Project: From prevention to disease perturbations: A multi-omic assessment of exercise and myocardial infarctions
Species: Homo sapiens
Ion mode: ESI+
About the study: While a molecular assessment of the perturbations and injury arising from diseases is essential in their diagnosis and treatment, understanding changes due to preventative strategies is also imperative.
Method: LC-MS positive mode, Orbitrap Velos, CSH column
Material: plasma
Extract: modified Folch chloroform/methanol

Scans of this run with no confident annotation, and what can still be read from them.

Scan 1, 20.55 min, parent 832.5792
146.982; 396 = C2H5NaO4P+ | 341.305; 75 = C21H41O3+ | 489.237; 47 = C25H39NaO6P+ | 627.534; 154 | 649.516; 1000 |
650.521; 78 | 773.508; 164 = C43H75NaO8P+ | 832.582; 45 = C46H84NNaO8P+ (precursor)
-> A weak lead: PC 38:4, C46H84NO8P, [M+Na]+. Confidence 0.50.

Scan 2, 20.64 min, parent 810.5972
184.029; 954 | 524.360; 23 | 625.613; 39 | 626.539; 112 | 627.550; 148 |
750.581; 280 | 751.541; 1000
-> Best ion formula, uncertain: C46H85NO8P+.

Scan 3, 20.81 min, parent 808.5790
146.982; 1000 = C2H5NaO4P+ | 184.073; 352 | 263.237; 23 | 465.237; 66 = C23H39NaO6P+ | 469.269; 22 |
603.534; 511 | 604.539; 32 | 625.516; 929 | 626.521; 63 | 749.509; 206 = C41H75NaO8P+ |
808.583; 70 = C44H84NNaO8P+ (precursor)
-> Best ion formula, uncertain: C44H84NNaO8P+. Class: Glycerophospholipids. Confidence 0.77.

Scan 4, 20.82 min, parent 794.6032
184.036; 1000 = C4H11NO5P+ | 480.323; 32 | 554.338; 137 = C30H51O7P+• | 653.511; 183 = C38H72NO5P+•
-> A weak lead: PC O-38:5, C46H84NO7P, [M+H]+. Confidence 0.56.

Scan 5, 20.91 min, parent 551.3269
327.078; 44 = C18H16O4P+ | 383.141; 294 = C22H24O4P+ | 384.145; 89 | 439.204; 829 = C26H32O4P+ | 440.207; 310 |
495.266; 1000 = C30H40O4P+ | 496.270; 456 | 551.330; 32 = C34H48O4P+ (precursor)
-> Ion C34H48O4P+, likely [M+H]+ of C34H47O4P; structure open. Confidence 0.72.
Possible structures for C34H47O4P [M+H]+ (probability): bis(2,4-ditert-butylphenyl) phenyl phosphate, CC(C)(C)c1ccc(OP(=O)(Oc2ccccc2)Oc2ccc(C(C)(C)C)cc2C(C)(C)C)c(C(C)(C)C)c1, p=28%; CC(C)(C)c1ccc(OP(=O)(Oc2ccc(C(C)(C)C)cc2)Oc2ccc(C(C)(C)C)cc2C(C)(C)C)cc1 (in silico), p=3%; not listed, p=69%

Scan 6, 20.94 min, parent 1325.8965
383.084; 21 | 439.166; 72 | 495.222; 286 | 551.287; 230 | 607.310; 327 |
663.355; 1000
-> Best ion formula, uncertain: C84H127O8P2+. This ion alone may not settle the call. Much of the strong signal is not assigned to this ion.

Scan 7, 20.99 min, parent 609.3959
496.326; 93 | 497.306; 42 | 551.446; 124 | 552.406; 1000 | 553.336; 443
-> Best ion formula, uncertain: C38H56O4P+. What was isolated is the M+2 isotope of that ion.

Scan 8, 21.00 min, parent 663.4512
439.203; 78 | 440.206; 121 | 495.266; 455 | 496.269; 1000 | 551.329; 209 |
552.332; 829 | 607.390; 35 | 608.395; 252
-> [M+H]+ of C42H63O4P, probably Tris(2,4-di-tert-butylphenyl)phosphate, CC(C)(C)c1ccc(OP(=O)(Oc2ccc(C(C)(C)C)cc2C(C)(C)C)Oc2ccc(C(C)(C)C)cc2C(C)(C)C)c(C(C)(C)C)c1.

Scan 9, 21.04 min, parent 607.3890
383.141; 26 | 439.203; 249 = C26H32O4P+ | 495.265; 1000 = C30H40O4P+ | 551.328; 262 = C34H48O4P+ | 607.390; 20 = C38H56O4P+ (precursor)
-> Ion C38H56O4P+, likely [M+H]+ of C38H55O4P; structure open. Class: Organic phosphoric acids and derivatives. Confidence 0.88.
Possible structures for C38H55O4P [M+H]+ (probability): CC(C)(C)c1ccc(OP(=O)(Oc2ccc(C(C)(C)C)cc2C(C)(C)C)Oc2ccc(C(C)(C)C)cc2C(C)(C)C)cc1 (in silico), p=16%; (2-tert-butylphenyl) bis(2,4-ditert-butylphenyl) phosphate, CC(C)(C)c1ccc(OP(=O)(Oc2ccccc2C(C)(C)C)Oc2ccc(C(C)(C)C)cc2C(C)(C)C)c(C(C)(C)C)c1, p=4%; not listed, p=80%

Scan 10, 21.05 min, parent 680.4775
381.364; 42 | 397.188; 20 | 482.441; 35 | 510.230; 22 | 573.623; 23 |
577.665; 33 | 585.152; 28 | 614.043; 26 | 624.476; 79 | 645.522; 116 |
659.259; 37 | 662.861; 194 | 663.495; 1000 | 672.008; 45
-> Best ion formula, uncertain: C42H67NO4P+. This ion alone may not settle the call. Much of the strong signal is not assigned to this ion.

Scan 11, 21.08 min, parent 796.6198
184.015; 1000 = C7H7NO3P+ | 613.498; 101 = C36H70O5P+ | 655.524; 21 | 737.483; 489 | 796.612; 52 = C46H87NO7P+ (precursor)
-> Best ion formula, uncertain: C46H87NO7P+. A better scan would help confirm this. Confidence 0.70.

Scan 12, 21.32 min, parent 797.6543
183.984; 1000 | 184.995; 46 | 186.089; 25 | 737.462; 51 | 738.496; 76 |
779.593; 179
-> Best ion formula, uncertain: C46H90N2O6P+. A better scan would help confirm this. Much of the strong signal is not assigned to this ion.

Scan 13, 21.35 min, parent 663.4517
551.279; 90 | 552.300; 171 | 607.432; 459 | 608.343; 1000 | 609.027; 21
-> The ion is C42H64O4P+. A better scan would help confirm this. Much of the strong signal is not assigned to this ion.

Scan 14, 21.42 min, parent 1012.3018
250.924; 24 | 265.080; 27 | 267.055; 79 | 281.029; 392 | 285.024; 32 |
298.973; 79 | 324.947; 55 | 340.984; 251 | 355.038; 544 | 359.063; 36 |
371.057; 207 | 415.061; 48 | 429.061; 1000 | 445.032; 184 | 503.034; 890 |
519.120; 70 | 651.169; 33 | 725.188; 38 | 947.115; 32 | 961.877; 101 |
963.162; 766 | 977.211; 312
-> Reads as siloxane background ion. A better scan would help confirm this. Confidence 0.93.

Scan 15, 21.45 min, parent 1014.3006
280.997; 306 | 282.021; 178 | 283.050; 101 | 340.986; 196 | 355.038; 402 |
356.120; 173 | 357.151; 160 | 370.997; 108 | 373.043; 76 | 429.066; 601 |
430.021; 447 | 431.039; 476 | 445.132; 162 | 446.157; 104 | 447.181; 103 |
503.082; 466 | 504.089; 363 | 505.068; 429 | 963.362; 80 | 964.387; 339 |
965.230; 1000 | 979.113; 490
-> Reads as siloxane background ion. A better scan would help confirm this. Confidence 0.93.

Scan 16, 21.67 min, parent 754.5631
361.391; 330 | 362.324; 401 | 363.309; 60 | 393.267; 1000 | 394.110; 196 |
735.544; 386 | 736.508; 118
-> Best ion formula, uncertain: C43H79NO7P+. What was isolated is the M+2 isotope of that ion.

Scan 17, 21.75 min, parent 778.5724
294.300; 29 | 361.230; 33 | 387.248; 449 | 392.223; 1000 = C25H30NO3+ | 392.835; 27 |
418.246; 147 | 637.527; 21 | 760.552; 190
-> The ion is C45H81NO7P+. Class: Glycerophospholipids. A better scan would help confirm this. Confidence 0.98.

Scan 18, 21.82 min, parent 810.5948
146.982; 1000 = C2H5NaO4P+ | 184.073; 408 | 265.253; 23 | 467.253; 59 = C23H41NaO6P+ | 605.551; 432 = C39H73O4+ |
606.554; 179 | 627.532; 682 | 628.535; 297 | 751.524; 215 = C41H77NaO8P+ | 752.528; 105 |
810.599; 82 = C44H86NNaO8P+ (precursor)
-> The ion is C44H86NNaO8P+. A better scan would help confirm this. Confidence 0.92.

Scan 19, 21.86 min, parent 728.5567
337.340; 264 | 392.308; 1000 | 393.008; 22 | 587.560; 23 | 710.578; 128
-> Best ion formula, uncertain: C41H79NO7P+. Class: Glycerophospholipids. A better scan would help confirm this. Confidence 0.88.

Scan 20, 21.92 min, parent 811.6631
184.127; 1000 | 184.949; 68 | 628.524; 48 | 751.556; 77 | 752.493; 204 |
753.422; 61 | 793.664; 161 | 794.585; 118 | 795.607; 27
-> Best ion formula, uncertain: C47H92N2O6P+. A better scan would help confirm this. Much of the strong signal is not assigned to this ion.

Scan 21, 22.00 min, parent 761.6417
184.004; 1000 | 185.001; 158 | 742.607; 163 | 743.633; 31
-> Best ion formula, uncertain: C43H88N2O6P+. What was isolated is the M+2 isotope of that ion.

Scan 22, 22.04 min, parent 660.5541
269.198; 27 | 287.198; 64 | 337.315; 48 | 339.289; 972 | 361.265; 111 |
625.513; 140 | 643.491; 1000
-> Best ion formula, uncertain: C41H74NO5+.
